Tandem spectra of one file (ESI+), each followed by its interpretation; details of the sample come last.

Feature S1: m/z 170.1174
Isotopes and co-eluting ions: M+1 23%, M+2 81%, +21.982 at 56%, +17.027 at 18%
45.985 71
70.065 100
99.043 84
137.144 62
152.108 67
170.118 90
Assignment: Fragment formulas: 99.043 C5H7O2+, 70.065 C4H8N+. Ion C9H16NO2+, likely [M+H]+ of C9H15NO2; structure open. Eluted at 0.4 min. CE 50.

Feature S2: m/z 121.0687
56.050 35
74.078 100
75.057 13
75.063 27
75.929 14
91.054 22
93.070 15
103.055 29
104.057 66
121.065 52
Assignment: The ion is C4H10NO3+. The selected precursor is its M+1 isotope peak. The spectrum may be mixed. Eluted at 0.4 min. CE 50.

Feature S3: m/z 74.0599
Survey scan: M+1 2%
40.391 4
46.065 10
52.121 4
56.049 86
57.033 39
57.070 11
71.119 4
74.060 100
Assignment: Losses from the precursor: NH3 to 57.033, H2O to 56.049, CO to 46.065. Assigned ions: 57.033 C3H5O+, 56.049 C3H6N+, 46.065 C2H8N+. Ion C3H8NO+, likely [M+H]+ of C3H7NO; structure open. Eluted at 0.3 min. CE 50.
Structure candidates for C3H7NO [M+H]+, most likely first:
  Aminoacetone, CC(=O)CN, p=0.39
  Propanamide, CCC(N)=O, p=0.09
  2-aminoprop-2-en-1-ol, C=C(N)CO, p=0.03
  none of these, p=0.49

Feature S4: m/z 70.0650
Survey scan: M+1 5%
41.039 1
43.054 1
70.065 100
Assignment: Losses from the precursor: HCN to 43.054. Main product ions: 43.054 C3H7+, 41.039 C3H5+. The ion is C4H8N+. Eluted at 0.4 min. CE 50.

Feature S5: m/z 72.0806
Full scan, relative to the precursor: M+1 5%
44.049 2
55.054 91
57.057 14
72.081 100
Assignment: Losses from the precursor: NH3 to 55.054. The ion is C4H10N+. Eluted at 0.4 min. CE 50.

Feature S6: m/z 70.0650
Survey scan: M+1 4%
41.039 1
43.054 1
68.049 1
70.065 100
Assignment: Losses from the precursor: HCN to 43.054. Assigned ions: 43.054 C3H7+, 41.039 C3H5+. The ion is C4H8N+. Eluted at 0.3 min. CE 50.

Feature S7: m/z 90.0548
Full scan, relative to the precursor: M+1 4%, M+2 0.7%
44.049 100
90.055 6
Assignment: Losses from the precursor: CH2O2 to 44.049. Tentatively Alanine, CC(N)C(=O)O (C3H7NO2, [M+H]+). Class: Carboxylic acids and derivatives. Eluted at 0.4 min. CE 50.
Structure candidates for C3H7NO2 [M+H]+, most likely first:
  Alanine, CC(N)C(=O)O, p=0.51
  Sarcosine, CNCC(=O)O, p=0.13
  none of these, p=0.36

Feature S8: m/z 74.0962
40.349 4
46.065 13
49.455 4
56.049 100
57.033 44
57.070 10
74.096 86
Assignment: Main product ions: 57.070 C4H9+, 46.065 C2H8N+. Ion C4H12N+, likely [M+H]+ of C4H11N; structure open. The spectrum may be mixed. Eluted at 0.3 min. CE 50.

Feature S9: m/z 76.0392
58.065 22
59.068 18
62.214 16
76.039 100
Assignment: Ion formula probably C2H6NO2+. Eluted at 0.3 min. CE 50.

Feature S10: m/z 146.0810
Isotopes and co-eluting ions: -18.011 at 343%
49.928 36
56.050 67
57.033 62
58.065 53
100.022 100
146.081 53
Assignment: Assigned ions: 58.065 C3H8N+, 57.033 C3H5O+, 56.050 C3H6N+. Ion C6H12NO3+, likely [M+H]+ of C6H11NO3; structure open. Eluted at 0.3 min. CE 50.
Structure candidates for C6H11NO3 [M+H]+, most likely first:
  NC1COC2C(O)COC12, p=0.06
  CC(NC1CC1O)C(=O)O (in silico), p=0.04
  none of these, p=0.90

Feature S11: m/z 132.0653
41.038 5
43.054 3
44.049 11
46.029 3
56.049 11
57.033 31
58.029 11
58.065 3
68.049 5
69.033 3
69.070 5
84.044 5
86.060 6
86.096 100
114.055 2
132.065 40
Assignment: Losses from the precursor: C2H5NO2 to 57.033. Assigned ions: 58.029 C2H4NO+, 57.033 C3H5O+, 56.049 C3H6N+. The ion is C5H10NO3+. The spectrum may be mixed. Eluted at 0.4 min. CE 50.

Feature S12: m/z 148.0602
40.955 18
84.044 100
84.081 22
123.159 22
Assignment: Losses from the precursor: CH2O2 + H2O to 84.044. Ion C5H10NO4+, likely [M+H]+ of C5H9NO4; structure open. The spectrum may be mixed. Eluted at 0.4 min. CE 50.
Structure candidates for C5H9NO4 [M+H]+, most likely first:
  glutamic acid, NC(CCC(=O)O)C(=O)O, p=0.48
  4-Hydroxyglutamate semialdehyde, NC(CC(O)C=O)C(=O)O, p=0.11
  none of these, p=0.41

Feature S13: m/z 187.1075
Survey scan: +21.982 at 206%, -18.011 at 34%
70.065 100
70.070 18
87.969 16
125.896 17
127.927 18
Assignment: Ion C8H15N2O3+, likely [M+H]+ of C8H14N2O3; structure open. Class: Carboxylic acids and derivatives. Eluted at 0.3 min. CE 50.
Structure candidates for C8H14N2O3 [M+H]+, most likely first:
  Alanyl-proline, CC(N)C(=O)N1CCCC1C(=O)O, p=0.35
  Methyl prolylglycinate, COC(=O)CNC(=O)C1CCCN1, p=0.04
  none of these, p=0.61

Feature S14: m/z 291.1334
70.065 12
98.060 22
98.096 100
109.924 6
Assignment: Fragments: 98.096 C6H12N+, 98.060 C5H8NO+, 70.065 C4H8N+. Ion C15H19N2O4+, likely [M+H]+ of C15H18N2O4; structure open. The spectrum may be mixed. Eluted at 0.4 min. CE 50.

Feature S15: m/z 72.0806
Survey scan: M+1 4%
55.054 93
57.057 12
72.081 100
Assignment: Losses from the precursor: NH3 to 55.054. The ion is C4H10N+. Possibly formed in the source. Eluted at 0.3 min. CE 50.

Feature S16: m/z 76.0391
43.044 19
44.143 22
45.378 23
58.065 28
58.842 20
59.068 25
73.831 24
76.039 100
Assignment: Ion formula probably C2H6NO2+. Much of the strong signal is not assigned to this ion. Eluted at 0.4 min. CE 50.

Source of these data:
Instrument: Thermo Orbitrap Exploris 240
Run type: pooled QC
Run details: material: Bacterial cells
Title: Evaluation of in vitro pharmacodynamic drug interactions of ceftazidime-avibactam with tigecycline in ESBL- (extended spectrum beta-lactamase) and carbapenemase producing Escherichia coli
